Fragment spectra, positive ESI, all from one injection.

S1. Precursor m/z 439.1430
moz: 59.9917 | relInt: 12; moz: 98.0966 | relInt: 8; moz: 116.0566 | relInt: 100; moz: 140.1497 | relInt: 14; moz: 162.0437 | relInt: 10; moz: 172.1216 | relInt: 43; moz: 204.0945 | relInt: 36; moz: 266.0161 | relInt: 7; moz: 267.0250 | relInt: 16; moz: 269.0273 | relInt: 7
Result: By mass alone: 98.0966 C6H12N+. No confident formula. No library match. RT 11.1 min.

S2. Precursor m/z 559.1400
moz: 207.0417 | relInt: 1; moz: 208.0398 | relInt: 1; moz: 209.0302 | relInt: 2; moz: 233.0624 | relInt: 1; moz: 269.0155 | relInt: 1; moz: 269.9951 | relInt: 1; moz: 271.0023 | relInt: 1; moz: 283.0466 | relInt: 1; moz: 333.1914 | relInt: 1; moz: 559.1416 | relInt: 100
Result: Ion formula probably C32H24NaO8+. A better scan would help confirm this. RT 10.7 min.

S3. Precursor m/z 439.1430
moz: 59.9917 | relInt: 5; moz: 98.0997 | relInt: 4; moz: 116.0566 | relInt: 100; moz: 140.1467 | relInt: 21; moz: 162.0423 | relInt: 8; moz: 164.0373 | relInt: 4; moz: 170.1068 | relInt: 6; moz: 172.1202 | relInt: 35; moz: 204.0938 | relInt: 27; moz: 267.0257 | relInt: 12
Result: By mass alone: 172.1202 C6H14N5O+, 162.0423 C6H4N5O+. No confident formula. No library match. RT 11.1 min.

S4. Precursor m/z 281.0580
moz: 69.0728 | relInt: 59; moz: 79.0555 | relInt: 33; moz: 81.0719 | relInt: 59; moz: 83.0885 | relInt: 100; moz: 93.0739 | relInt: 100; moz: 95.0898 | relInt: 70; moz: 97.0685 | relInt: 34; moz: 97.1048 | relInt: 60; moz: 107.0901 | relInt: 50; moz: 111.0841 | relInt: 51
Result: By mass alone: 79.0555 C6H7+. No confident formula. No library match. RT 9.4 min.

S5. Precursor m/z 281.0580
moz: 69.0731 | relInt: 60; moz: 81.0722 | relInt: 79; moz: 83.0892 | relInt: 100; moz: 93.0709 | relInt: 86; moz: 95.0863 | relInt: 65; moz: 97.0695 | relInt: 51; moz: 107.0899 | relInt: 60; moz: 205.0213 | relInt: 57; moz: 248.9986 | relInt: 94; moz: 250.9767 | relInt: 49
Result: By mass alone: 95.0863 C7H11+, 93.0709 C7H9+. No confident formula. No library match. RT 9.4 min.

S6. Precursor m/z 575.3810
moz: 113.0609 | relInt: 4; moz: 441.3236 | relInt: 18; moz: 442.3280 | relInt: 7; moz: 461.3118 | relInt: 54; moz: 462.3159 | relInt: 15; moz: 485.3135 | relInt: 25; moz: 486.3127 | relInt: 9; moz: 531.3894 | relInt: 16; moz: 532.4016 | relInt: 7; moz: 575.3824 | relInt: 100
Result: Mass differences fit CO2 to 531.3894. By mass alone: 113.0609 C6H9O2+. No confident formula. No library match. RT 10.8 min.

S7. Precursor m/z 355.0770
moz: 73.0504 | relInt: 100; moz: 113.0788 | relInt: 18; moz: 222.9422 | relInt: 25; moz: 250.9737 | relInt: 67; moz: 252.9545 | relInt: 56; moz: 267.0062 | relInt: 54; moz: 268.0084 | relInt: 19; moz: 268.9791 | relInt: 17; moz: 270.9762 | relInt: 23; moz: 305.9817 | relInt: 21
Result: Reads as inorganic or metal-containing ion. A better scan would help confirm this. (p = 0.78). RT 10.7 min.

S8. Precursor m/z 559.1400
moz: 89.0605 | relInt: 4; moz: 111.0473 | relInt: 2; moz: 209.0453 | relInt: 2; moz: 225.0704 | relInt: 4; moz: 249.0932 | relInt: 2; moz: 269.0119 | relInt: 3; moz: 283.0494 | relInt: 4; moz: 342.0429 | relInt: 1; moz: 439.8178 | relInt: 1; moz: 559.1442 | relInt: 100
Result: By mass alone: 89.0605 C4H9O2+. Often a marker: 89.0605 (polyethylene glycol unit); isomers are possible. No confident formula. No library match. RT 10.6 min.

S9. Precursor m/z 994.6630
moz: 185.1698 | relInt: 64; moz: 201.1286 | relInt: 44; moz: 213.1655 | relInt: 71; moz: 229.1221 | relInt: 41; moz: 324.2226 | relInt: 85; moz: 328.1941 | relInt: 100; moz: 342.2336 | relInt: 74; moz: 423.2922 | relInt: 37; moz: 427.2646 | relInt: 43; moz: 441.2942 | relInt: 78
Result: No confident formula. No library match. RT 9.2 min.

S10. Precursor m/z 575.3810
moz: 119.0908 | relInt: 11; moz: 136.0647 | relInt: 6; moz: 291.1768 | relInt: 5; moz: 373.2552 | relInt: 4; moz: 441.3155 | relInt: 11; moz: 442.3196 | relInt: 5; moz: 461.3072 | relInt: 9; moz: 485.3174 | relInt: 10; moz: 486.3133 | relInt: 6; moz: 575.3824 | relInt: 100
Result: No confident formula. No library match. RT 9.8 min.

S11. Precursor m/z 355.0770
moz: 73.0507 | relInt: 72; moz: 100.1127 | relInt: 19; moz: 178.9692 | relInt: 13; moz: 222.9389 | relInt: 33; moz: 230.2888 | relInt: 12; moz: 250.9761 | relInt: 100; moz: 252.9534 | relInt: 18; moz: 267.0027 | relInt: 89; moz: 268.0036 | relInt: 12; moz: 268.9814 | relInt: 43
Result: By mass alone: 100.1127 C6H14N+. No confident formula. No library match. RT 10.7 min.

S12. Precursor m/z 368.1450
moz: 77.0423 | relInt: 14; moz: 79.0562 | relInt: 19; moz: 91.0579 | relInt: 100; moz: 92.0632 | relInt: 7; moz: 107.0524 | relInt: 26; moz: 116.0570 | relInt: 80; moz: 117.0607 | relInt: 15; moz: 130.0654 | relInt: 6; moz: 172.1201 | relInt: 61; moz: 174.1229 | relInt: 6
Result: By mass alone: 172.1201 C6H14N5O+, 130.0654 C9H8N+. No confident formula. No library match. RT 9.8 min.

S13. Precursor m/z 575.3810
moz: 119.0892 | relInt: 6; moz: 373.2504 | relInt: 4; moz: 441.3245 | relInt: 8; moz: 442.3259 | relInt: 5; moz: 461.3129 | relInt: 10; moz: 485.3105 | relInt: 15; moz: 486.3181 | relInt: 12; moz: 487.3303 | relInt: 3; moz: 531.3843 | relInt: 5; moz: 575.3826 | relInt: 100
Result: No confident formula. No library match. RT 9.8 min.

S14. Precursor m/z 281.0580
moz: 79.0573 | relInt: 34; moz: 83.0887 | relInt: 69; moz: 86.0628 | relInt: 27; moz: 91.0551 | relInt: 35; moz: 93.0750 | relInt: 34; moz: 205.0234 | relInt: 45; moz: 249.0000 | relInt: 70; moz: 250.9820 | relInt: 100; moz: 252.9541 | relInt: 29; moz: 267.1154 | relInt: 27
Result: By mass alone: 91.0551 C7H7+. Often a marker: 91.0551 (benzyl or tropylium); isomers are possible. No confident formula. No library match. RT 9.4 min.

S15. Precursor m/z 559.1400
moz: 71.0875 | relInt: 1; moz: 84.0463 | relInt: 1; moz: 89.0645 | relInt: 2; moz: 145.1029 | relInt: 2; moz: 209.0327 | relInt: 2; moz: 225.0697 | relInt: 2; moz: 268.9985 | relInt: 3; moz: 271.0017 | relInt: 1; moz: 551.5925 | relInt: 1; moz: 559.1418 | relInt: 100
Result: Ion formula probably C32H24NaO8+. A better scan would help confirm this. RT 10.7 min.

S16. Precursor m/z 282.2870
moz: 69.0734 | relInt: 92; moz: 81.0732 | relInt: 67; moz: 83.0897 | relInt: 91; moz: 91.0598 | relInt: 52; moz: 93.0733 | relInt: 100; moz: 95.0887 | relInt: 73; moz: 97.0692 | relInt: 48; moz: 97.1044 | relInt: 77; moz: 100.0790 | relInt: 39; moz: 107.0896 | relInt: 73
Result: No confident formula. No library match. RT 9.4 min.

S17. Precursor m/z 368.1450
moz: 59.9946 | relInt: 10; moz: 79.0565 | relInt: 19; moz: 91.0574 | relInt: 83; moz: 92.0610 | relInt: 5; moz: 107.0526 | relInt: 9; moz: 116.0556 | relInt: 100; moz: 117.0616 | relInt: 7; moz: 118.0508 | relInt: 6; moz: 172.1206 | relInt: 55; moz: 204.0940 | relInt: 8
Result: By mass alone: 172.1206 C6H14N5O+, 118.0508 C4H8NO3+. No confident formula. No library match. RT 9.8 min.

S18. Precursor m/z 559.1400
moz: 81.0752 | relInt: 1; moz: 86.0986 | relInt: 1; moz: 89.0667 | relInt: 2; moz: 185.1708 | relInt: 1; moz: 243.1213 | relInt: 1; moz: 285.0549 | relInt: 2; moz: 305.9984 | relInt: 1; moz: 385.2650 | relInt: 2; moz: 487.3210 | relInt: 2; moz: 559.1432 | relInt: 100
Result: Ion formula probably C32H24NaO8+. A better scan would help confirm this. RT 10.7 min.

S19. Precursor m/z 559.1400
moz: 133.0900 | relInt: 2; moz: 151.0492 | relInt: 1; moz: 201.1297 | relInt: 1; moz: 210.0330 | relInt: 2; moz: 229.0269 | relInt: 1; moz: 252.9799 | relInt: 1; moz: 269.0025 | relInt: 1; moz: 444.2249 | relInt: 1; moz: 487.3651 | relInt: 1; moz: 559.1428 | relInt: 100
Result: Ion formula probably C32H24NaO8+. A better scan would help confirm this. RT 10.7 min.

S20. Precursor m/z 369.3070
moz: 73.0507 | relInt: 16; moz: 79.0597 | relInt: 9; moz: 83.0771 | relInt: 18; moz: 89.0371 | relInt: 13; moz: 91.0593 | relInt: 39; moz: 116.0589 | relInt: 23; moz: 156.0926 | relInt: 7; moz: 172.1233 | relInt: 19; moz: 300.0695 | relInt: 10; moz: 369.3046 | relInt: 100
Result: No confident formula. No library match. RT 10.0 min.

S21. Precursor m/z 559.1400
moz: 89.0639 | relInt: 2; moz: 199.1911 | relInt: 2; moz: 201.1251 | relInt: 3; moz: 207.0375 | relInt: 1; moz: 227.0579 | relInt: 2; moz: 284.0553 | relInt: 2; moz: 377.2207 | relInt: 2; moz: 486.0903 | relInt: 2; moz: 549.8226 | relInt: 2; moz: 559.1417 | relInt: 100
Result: Ion formula probably C32H24NaO8+. A better scan would help confirm this. RT 10.7 min.

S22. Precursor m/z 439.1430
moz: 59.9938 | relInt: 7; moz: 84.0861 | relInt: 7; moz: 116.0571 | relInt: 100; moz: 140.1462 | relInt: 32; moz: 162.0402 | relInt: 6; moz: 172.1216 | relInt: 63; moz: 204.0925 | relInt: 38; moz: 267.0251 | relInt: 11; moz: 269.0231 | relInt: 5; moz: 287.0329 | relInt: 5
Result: No confident formula. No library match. RT 11.1 min.

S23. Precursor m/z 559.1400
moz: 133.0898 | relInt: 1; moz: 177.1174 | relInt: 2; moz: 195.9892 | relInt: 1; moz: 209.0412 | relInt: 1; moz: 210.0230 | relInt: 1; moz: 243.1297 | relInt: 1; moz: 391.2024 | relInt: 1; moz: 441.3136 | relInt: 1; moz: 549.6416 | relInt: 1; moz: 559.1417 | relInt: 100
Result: Ion formula probably C32H24NaO8+. A better scan would help confirm this. RT 10.7 min.

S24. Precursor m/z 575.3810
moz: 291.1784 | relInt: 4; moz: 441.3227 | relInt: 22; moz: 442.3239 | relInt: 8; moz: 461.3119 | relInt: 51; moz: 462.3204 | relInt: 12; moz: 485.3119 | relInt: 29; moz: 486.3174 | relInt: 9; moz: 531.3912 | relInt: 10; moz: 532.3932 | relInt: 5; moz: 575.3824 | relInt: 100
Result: Mass differences fit CO2 to 531.3912. No confident formula. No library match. RT 10.8 min.

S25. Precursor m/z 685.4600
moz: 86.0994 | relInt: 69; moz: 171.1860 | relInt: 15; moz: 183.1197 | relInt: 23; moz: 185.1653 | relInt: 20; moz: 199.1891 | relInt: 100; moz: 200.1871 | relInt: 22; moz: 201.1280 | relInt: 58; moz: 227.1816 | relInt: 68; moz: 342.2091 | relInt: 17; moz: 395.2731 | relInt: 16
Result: By mass alone: 171.1860 C10H23N2+. No confident formula. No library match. RT 10.3 min.

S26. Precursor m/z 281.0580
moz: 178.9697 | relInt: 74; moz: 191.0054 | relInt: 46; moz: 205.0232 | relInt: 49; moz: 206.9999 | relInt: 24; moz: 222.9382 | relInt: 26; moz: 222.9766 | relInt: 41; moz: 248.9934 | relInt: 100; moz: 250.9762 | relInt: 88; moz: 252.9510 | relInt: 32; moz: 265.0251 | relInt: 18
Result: No confident formula. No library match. RT 9.4 min.

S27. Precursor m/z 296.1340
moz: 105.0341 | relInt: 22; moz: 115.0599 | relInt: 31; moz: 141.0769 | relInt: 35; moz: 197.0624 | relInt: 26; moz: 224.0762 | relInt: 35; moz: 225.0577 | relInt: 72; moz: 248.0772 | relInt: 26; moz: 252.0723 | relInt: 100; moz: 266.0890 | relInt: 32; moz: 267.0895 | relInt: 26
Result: No confident formula. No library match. RT 9.1 min.

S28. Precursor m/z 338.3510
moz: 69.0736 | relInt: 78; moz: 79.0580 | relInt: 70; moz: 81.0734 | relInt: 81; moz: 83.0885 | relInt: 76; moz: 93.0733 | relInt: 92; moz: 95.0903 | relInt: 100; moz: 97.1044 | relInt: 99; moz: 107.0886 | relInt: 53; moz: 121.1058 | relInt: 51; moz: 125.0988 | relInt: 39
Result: No confident formula. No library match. RT 10.9 min.

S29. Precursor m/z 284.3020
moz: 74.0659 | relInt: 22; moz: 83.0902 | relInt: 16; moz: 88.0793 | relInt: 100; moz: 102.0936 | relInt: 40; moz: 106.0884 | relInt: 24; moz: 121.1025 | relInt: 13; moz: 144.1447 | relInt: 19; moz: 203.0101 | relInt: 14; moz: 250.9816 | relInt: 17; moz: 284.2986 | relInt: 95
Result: No confident formula. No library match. RT 11.1 min.

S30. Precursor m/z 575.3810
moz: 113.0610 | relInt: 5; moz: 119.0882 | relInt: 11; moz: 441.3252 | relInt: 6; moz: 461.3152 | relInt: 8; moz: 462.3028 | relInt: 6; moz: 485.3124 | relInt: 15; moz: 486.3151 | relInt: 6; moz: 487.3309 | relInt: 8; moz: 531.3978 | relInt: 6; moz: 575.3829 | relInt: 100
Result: By mass alone: 113.0610 C6H9O2+. No confident formula. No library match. RT 9.8 min.

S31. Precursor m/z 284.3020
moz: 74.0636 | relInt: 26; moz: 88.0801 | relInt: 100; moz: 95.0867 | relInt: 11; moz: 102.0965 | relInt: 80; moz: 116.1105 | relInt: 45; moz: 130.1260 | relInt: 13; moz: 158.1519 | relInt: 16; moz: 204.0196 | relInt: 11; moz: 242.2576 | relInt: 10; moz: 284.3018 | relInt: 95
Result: No confident formula. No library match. RT 11.1 min.

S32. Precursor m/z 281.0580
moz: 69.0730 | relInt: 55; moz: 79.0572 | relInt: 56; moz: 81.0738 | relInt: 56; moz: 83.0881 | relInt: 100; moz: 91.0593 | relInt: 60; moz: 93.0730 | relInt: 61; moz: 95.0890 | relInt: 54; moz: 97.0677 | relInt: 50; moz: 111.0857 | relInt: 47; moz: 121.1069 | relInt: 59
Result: No confident formula. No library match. RT 9.4 min.

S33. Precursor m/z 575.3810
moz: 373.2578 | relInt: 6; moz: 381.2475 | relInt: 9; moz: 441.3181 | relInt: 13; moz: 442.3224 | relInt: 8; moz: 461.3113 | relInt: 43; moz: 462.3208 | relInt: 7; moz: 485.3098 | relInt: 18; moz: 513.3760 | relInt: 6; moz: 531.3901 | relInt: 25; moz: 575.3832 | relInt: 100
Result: Mass differences fit CO2 to 531.3901. No confident formula. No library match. RT 10.8 min.

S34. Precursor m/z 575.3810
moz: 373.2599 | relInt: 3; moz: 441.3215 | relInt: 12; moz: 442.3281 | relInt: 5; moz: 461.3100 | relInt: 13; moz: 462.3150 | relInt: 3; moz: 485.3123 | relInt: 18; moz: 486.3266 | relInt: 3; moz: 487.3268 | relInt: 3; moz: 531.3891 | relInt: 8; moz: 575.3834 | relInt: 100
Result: Mass differences fit CO2 to 531.3891. No confident formula. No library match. RT 9.7 min.

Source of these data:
Organism or sample type: Bacillus velezensis and Gaeumannomyces graminis
Acquired on: Xevo G2 Q-Tof
Preparation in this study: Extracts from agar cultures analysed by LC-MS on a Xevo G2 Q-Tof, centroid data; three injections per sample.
Treatment: co-culture with G. graminis
Setting: interaction zone
Data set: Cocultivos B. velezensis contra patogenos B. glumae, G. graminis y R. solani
Tags: coculture
Accession: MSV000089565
